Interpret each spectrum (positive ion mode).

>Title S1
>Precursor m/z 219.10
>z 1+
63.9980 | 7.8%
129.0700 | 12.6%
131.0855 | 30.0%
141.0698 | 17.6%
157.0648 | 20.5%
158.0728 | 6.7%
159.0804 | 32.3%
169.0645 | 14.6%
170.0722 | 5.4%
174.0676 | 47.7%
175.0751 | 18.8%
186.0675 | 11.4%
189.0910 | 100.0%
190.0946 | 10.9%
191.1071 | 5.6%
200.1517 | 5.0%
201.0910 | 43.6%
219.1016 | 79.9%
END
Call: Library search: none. Formula: undetermined. Low-mass fragments fit 141.0698 C11H9+, 131.0855 C10H11+, 129.0700 C10H9+. It comes off at 129 s.

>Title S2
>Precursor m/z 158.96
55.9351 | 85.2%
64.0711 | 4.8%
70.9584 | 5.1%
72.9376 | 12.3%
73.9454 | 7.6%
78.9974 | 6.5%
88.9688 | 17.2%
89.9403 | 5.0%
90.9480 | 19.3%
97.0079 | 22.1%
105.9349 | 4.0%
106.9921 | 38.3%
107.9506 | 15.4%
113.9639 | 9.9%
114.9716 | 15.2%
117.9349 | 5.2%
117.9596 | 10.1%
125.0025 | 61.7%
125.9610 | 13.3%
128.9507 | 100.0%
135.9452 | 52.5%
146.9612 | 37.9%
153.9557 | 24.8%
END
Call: Likely inorganic or metal-containing ion. It comes off at 130 s.

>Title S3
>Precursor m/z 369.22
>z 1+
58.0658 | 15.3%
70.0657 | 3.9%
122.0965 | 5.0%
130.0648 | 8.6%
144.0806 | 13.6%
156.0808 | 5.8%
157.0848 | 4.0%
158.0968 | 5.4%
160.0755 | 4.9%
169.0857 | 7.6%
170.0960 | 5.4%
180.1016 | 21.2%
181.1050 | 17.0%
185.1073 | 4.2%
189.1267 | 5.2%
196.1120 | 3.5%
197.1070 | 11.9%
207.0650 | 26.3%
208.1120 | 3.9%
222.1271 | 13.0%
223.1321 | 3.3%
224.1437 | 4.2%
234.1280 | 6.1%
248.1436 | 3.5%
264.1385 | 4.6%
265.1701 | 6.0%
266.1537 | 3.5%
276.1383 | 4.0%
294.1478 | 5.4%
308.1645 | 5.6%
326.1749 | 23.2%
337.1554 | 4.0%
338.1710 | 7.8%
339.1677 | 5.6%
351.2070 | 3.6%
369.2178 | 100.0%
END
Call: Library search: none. Formula: undetermined. Low-mass fragments fit 158.0968 C11H12N+, 156.0808 C11H10N+, 144.0806 C10H10N+, 130.0648 C9H8N+, 122.0965 C8H12N+, 70.0657 C4H8N+, 58.0658 C3H8N+. Commonly read as 130.0648 (indole methylene), though other structures fit. It comes off at 132 s.

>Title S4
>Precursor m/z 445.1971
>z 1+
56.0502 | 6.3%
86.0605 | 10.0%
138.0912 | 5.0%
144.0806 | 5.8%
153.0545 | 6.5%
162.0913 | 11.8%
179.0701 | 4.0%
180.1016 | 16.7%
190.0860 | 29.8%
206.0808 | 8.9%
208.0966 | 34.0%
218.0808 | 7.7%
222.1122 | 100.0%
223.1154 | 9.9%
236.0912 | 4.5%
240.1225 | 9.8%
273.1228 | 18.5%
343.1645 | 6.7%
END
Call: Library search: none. Formula: undetermined. Low-mass fragments fit 153.0545 C8H9O3+, 144.0806 C10H10N+, 86.0605 C4H8NO+. It comes off at 135 s.

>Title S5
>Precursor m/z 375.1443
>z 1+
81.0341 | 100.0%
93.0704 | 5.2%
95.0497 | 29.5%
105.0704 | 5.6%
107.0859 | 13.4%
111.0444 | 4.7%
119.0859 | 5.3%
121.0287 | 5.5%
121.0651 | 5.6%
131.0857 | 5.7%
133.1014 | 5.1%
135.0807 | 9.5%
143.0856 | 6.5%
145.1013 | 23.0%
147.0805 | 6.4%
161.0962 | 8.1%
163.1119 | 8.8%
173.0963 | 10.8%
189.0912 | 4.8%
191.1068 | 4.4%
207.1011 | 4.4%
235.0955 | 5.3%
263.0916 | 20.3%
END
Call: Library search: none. Formula: undetermined. Low-mass fragments fit 163.1119 C11H15O+, 145.1013 C11H13+, 143.0856 C11H11+, 135.0807 C9H11O+, 133.1014 C10H13+, 131.0857 C10H11+, 121.0651 C8H9O+, 119.0859 C9H11+, 107.0859 C8H11+, 105.0704 C8H9+, 95.0497 C6H7O+, 93.0704 C7H9+, 81.0341 C5H5O+. It comes off at 145 s.

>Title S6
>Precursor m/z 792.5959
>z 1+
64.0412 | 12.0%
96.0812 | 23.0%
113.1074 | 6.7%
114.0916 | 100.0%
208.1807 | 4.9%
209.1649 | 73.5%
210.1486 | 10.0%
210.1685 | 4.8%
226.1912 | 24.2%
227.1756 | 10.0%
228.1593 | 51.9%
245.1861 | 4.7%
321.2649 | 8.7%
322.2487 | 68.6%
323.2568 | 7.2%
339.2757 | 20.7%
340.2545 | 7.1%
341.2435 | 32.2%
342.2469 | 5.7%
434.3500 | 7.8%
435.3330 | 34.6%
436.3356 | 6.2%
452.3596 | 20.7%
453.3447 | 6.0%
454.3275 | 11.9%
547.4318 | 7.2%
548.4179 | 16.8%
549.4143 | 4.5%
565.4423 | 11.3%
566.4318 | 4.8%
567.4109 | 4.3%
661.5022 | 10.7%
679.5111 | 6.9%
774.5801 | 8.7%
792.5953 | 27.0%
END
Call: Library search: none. Formula: undetermined. Low-mass fragments fit 114.0916 C6H12NO+, 113.1074 C6H13N2+, 96.0812 C6H10N+. It comes off at 147 s.

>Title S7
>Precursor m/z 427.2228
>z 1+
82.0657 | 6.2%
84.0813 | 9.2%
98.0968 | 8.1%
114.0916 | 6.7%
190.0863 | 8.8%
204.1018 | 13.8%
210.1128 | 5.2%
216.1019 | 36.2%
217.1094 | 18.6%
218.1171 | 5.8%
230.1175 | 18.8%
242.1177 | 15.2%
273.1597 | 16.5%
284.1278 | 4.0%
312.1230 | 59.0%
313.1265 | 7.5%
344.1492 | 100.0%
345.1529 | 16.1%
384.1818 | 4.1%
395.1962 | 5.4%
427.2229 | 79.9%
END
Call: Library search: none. Formula: undetermined. Low-mass fragments fit 114.0916 C6H12NO+, 98.0968 C6H12N+, 84.0813 C5H10N+, 82.0657 C5H8N+. It comes off at 147 s.

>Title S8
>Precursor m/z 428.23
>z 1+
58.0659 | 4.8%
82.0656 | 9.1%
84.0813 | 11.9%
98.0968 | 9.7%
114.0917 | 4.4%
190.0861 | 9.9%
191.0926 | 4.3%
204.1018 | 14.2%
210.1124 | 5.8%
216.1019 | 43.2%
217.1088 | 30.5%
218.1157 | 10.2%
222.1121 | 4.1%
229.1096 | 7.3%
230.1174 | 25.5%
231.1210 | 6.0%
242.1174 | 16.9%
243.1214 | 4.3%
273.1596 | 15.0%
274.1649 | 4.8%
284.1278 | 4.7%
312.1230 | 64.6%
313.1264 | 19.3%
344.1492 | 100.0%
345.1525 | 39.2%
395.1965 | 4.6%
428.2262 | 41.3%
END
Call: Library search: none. Formula: undetermined. Low-mass fragments fit 98.0968 C6H12N+, 84.0813 C5H10N+, 82.0656 C5H8N+. It comes off at 148 s.

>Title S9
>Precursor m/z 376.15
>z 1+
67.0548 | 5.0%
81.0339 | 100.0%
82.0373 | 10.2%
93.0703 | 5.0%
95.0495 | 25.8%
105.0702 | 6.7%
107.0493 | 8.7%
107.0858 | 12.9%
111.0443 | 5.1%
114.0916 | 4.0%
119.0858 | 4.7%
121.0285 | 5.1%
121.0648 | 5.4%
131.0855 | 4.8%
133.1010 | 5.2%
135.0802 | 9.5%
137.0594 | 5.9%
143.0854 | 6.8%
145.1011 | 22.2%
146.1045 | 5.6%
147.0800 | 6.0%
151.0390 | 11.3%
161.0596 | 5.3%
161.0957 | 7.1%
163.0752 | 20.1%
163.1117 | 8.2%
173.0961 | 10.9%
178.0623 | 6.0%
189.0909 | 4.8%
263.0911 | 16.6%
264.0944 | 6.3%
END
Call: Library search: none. Formula: undetermined. Low-mass fragments fit 163.1117 C11H15O+, 145.1011 C11H13+, 143.0854 C11H11+, 135.0802 C9H11O+, 133.1010 C10H13+, 121.0648 C8H9O+, 111.0443 C6H7O2+, 107.0858 C8H11+, 107.0493 C7H7O+, 105.0702 C8H9+, 95.0495 C6H7O+, 93.0703 C7H9+, 81.0339 C5H5O+, 67.0548 C5H7+. It comes off at 149 s.

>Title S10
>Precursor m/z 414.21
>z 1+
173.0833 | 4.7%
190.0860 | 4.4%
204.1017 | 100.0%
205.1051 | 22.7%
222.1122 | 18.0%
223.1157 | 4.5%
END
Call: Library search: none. Formula: undetermined. It comes off at 151 s.

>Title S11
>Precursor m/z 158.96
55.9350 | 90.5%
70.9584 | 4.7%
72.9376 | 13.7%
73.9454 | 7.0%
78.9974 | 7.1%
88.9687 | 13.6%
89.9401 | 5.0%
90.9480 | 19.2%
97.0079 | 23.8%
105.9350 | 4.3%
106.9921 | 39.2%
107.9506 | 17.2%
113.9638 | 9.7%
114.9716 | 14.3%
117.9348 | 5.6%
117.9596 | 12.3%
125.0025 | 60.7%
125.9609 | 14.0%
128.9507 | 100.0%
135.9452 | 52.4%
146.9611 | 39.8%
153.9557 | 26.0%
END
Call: Likely inorganic or metal-containing ion. It comes off at 154 s.

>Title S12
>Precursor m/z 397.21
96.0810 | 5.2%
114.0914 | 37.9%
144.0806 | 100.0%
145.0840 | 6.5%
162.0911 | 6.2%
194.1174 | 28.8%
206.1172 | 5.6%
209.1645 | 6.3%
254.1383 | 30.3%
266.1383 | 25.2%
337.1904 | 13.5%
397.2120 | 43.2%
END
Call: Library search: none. Formula: undetermined. Low-mass fragments fit 144.0806 C10H10N+, 114.0914 C6H12NO+, 96.0810 C6H10N+. It comes off at 154 s.

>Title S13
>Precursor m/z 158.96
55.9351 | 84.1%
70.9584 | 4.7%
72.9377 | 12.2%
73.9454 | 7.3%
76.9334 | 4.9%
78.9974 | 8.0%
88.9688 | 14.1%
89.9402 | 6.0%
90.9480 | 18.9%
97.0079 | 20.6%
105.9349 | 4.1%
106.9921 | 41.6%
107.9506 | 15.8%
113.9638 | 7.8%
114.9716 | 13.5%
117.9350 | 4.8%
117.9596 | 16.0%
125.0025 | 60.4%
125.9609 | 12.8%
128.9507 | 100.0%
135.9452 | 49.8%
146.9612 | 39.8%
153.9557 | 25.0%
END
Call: Likely inorganic or metal-containing ion. It comes off at 157 s.

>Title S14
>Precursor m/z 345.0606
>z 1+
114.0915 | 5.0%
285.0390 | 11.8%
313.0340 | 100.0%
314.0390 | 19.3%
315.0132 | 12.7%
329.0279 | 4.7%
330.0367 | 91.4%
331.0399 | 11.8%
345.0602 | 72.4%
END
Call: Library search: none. Formula: undetermined. Low-mass fragments fit 114.0915 C6H12NO+. It comes off at 157 s.

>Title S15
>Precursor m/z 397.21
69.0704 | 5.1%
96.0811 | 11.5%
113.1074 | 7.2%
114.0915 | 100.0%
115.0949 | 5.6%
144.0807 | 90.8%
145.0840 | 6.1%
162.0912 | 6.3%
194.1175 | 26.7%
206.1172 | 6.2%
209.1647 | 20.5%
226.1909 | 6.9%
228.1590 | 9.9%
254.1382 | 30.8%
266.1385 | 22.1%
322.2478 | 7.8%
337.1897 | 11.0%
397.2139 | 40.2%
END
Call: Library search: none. Formula: undetermined. Low-mass fragments fit 144.0807 C10H10N+, 114.0915 C6H12NO+, 113.1074 C6H13N2+, 96.0811 C6H10N+, 69.0704 C5H9+. It comes off at 158 s.

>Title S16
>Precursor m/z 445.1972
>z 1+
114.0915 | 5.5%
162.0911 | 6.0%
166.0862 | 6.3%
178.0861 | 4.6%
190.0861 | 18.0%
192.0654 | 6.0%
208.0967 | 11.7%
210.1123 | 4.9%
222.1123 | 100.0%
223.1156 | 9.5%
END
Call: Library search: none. Formula: undetermined. Low-mass fragments fit 114.0915 C6H12NO+. It comes off at 158 s.

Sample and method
Species: Euphorbiaceae
Instrument: Q-Exactive Plus
Preparation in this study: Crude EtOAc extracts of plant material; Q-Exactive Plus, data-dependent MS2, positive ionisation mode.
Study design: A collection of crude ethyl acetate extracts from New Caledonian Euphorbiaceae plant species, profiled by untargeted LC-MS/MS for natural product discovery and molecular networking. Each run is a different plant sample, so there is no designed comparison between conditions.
Sample metadata: method: Q-Exactive Plus, ddMS2, positive mode; extract: ethyl acetate; setting: New Caledonia; material: plant crude extract
Study: New Caledonian Euphorbiaceae part1
Accession: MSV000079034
